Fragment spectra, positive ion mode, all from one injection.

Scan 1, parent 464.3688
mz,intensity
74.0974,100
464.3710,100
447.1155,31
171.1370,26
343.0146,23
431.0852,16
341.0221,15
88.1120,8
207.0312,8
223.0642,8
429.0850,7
Small ions: 88.1120 C5H14N+, 74.0974 C4H12N+. Retention 11.9 min.

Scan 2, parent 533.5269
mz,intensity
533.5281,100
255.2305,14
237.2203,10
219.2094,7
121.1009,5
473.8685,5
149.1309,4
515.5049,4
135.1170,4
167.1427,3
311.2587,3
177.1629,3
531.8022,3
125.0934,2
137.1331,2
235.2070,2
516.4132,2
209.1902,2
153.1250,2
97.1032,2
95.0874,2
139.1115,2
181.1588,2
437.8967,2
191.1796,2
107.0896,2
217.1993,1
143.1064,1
Best ion formula, uncertain: C36H69O2+. Likely class: Fatty Acyls. Estimated probability 0.65. Retention 9.8 min.
Candidates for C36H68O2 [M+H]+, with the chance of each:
- [(Z)-icos-12-enyl] (Z)-hexadec-6-enoate, CCCCCCCC=CCCCCCCCCCCCOC(=O)CCCCC=CCCCCCCCCC: 30%
- something else: 70%
Annotated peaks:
- 121.1009: C9H13+
- 135.1170: C10H15+
- 137.1331: C10H17+
- 139.1115: C9H15O+
- 143.1064: C8H15O2+
- 149.1309: C11H17+
- 167.1427: C11H19O+
- 177.1629: C13H21+
- 181.1588: C12H21O+
- 191.1796: C14H23+
- 209.1902: C14H25O+
- 219.2094: C16H27+
- 237.2203: C16H29O+
- 255.2305: C16H31O2+
- 533.5281: C36H69O2+ (precursor)

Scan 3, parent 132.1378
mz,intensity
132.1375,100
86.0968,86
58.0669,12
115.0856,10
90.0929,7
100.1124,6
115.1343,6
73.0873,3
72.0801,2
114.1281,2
Ion C7H18NO+, likely [M+H]+ of C7H17NO; structure open. Likely class: Organonitrogen compounds. Estimated probability 0.78. Retention 7.1 min.
Candidates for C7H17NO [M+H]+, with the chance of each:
- N-methyl-N-propylpropan-1-amine oxide, CCC[N+](C)([O-])CCC (in silico): 13%
- something else: 87%
Annotated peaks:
- 86.0968: C5H12N+
- 100.1124: C6H14N+
- 132.1375: C7H18NO+ (precursor)

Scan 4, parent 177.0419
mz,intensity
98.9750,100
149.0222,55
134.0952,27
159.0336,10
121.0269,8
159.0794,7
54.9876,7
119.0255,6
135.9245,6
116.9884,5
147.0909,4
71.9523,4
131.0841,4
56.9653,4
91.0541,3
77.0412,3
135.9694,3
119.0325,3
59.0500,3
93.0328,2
Reads as calcium adduct ion (CaC3H11N3O3+). Estimated probability 0.53. Retention 9.6 min.

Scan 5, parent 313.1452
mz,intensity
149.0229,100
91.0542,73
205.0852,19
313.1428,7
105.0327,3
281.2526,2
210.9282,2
[M+H]+ of C19H20O4; probably Benzyl butyl phthalate, CCCCOC(=O)c1ccccc1C(=O)OCc1ccccc1 or a near isomer. Likely class: Benzene and substituted derivatives. Estimated probability 0.81. Retention 11.1 min.
Candidates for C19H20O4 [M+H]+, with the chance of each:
- Benzyl butyl phthalate, CCCCOC(=O)c1ccccc1C(=O)OCc1ccccc1: 45%
- something else: 55%
Annotated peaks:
- 91.0542: C7H7+
- 149.0229: C8H5O3+
- 205.0852: C12H13O3+
- 313.1428: C19H21O4+ (precursor)

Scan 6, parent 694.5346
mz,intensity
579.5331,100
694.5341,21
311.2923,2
Best ion formula, uncertain: C37H77NO8P+. Retention 12.5 min.

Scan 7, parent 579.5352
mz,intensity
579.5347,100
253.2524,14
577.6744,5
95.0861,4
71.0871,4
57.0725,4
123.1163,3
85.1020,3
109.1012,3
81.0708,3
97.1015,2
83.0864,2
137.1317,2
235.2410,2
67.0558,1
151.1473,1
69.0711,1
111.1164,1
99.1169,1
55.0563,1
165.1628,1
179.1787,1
Best ion formula, uncertain: C37H71O4+. Retention 10.9 min.
Annotated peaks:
- 81.0708: C6H9+
- 83.0864: C6H11+
- 85.1020: C6H13+
- 95.0861: C7H11+
- 97.1015: C7H13+
- 99.1169: C7H15+
- 109.1012: C8H13+
- 111.1164: C8H15+
- 123.1163: C9H15+
- 137.1317: C10H17+
- 151.1473: C11H19+
- 165.1628: C12H21+
- 179.1787: C13H23+
- 235.2410: C17H31+
- 253.2524: C17H33O+
- 579.5347: C37H71O4+ (precursor)

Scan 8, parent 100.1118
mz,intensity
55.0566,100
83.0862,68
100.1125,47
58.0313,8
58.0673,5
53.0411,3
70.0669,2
Best ion formula, uncertain: C6H14N+. The call may need more than this one scan. Retention 11.5 min.

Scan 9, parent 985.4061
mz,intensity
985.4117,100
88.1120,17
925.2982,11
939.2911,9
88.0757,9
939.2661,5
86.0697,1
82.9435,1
Small ions: 88.1120 C5H14N+, 88.0757 C4H10NO+. Retention 10.5 min.

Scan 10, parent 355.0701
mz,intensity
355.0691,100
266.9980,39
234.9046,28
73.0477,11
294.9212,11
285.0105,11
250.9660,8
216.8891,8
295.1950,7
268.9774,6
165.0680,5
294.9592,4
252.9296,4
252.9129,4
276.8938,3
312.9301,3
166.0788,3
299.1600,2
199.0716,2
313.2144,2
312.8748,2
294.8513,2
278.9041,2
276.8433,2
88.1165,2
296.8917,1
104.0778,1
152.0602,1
Reads as siloxane background ion. Estimated probability 0.95. Retention 9.2 min.

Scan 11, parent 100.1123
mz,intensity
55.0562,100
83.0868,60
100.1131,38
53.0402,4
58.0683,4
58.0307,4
Best ion formula, uncertain: C6H14N+. This scan alone may not settle the call. Much of the strong signal is not assigned to this ion. Retention 7.9 min.

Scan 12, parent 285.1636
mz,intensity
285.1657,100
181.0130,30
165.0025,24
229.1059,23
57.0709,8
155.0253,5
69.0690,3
Small ions: 69.0690 C5H9+, 57.0709 C4H9+. Retention 7.7 min.

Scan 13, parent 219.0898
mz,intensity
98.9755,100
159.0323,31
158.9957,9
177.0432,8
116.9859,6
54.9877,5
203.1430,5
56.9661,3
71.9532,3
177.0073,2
Reads as metal adduct ion. Estimated probability 0.71. Retention 10.8 min.

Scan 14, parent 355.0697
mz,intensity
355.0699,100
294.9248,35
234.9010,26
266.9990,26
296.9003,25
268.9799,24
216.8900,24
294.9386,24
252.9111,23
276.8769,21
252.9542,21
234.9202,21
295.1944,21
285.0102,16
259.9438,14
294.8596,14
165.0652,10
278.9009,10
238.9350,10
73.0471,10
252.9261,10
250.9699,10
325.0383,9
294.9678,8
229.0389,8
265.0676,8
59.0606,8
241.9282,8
Small ions: 59.0606 C2H7N2+. Retention 9.9 min.

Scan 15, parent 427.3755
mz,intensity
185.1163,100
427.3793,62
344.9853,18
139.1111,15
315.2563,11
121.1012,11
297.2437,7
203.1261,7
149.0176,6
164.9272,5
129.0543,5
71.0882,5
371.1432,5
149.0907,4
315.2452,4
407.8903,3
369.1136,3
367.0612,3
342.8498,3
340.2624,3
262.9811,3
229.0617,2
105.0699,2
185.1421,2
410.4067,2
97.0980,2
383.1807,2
Ion C26H51O4+, likely [M+H]+ of C26H50O4; structure open. Likely class: Fatty Acyls. Estimated probability 0.76. Retention 10.8 min.
Candidates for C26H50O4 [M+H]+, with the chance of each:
- Dioctyl sebacate, CCCCCCCCOC(=O)CCCCCCCCC(=O)OCCCCCCCC: 30%
- bis (2ethylhexyl) sebacate, CCCCC(CC)COC(=O)CCCCCCCCC(=O)OCC(CC)CCCC: 16%
- something else: 54%
Annotated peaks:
- 121.1012: C9H13+
- 129.0543: C6H9O3+
- 139.1111: C9H15O+
- 185.1163: C10H17O3+
- 203.1261: C10H19O4+
- 297.2437: C18H33O3+
- 427.3793: C26H51O4+ (precursor)

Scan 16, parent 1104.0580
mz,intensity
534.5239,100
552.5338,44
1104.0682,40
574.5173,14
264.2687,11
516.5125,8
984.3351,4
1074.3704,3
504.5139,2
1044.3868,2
Best ion formula, uncertain: C70H139N2O6+. Much of the strong signal is not assigned to this ion. Retention 7.2 min.

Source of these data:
Preparation in this study: Serum lipid extraction.
Sample metadata: material: lipid standards; method: LC-QTOF positive mode; run type: standard
Title: Metabolomics Workbench ST000688 - GNPS - Biomarkers for different types of Multiple Scelerosis (MS) (BMS vs SPMS lipidomics)
Repository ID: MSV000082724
